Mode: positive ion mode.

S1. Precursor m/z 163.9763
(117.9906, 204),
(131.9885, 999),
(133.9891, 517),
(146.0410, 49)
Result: Likely inorganic or metal-containing ion. A better scan would help confirm this. Estimated probability 0.78. Observed at 46 s.

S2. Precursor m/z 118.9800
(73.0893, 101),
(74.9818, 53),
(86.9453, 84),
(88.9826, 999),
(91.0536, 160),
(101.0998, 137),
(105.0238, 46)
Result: Likely inorganic or metal-containing ion. A better scan would help confirm this. Estimated probability 0.78. Observed at 47 s.

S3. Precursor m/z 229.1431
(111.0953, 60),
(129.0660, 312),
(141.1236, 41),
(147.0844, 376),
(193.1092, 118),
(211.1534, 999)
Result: Ion formula probably C12H21O4+. A better scan would help confirm this. Much of the strong signal is not assigned to this ion. Observed at 47 s.

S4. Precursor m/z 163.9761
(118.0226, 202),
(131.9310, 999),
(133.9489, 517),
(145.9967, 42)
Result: Likely inorganic or metal-containing ion. Estimated probability 0.80. Observed at 47 s.

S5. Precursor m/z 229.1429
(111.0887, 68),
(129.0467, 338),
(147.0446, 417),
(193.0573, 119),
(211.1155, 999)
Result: Ion formula probably C12H21O4+. A better scan would help confirm this. Much of the strong signal is not assigned to this ion. Observed at 48 s.

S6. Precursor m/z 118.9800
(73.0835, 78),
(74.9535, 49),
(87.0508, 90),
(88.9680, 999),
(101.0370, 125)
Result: Likely inorganic or metal-containing ion. A better scan would help confirm this. Estimated probability 0.78. Observed at 48 s.

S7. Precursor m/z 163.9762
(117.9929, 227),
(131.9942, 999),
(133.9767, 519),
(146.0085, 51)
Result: Likely inorganic or metal-containing ion. A better scan would help confirm this. Estimated probability 0.77. Observed at 49 s.

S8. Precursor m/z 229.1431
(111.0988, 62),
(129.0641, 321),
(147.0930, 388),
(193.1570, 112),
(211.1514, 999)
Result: Ion formula probably C12H21O4+. A better scan would help confirm this. Much of the strong signal is not assigned to this ion. Observed at 49 s.

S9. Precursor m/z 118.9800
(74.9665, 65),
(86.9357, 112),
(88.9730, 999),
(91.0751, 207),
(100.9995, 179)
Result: Likely inorganic or metal-containing ion. Estimated probability 0.80. Observed at 49 s.

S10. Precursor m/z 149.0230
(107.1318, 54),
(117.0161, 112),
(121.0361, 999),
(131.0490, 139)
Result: Ion formula probably C8H5O3+. A better scan would help confirm this. Much of the strong signal is not assigned to this ion. Observed at 49 s.

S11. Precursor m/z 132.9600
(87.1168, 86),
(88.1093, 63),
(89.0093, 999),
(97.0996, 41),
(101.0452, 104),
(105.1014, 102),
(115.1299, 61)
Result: Likely inorganic or metal-containing ion. A better scan would help confirm this. Estimated probability 0.78. Observed at 49 s.

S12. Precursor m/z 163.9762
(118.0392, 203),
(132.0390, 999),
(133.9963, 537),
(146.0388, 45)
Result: Likely inorganic or metal-containing ion. A better scan would help confirm this. Estimated probability 0.78. Observed at 50 s.

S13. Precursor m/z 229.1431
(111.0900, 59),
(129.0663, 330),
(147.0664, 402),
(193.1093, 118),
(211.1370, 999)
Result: Ion formula probably C12H21O4+. A better scan would help confirm this. Much of the strong signal is not assigned to this ion. Observed at 50 s.

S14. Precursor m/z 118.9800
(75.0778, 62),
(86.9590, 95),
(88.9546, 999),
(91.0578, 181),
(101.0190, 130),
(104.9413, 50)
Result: Likely inorganic or metal-containing ion. A better scan would help confirm this. Estimated probability 0.78. Observed at 50 s.

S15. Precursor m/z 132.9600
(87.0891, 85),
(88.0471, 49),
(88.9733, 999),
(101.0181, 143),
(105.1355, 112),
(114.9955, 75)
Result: Likely inorganic or metal-containing ion. A better scan would help confirm this. Estimated probability 0.78. Observed at 51 s.

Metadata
Organism: Homo sapiens
Mass spectrometer: LTQ Orbitrap Velos (Thermo Scientific)
Material: maternal plasma
Data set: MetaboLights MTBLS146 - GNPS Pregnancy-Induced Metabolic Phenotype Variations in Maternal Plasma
Tags: Homo sapiens
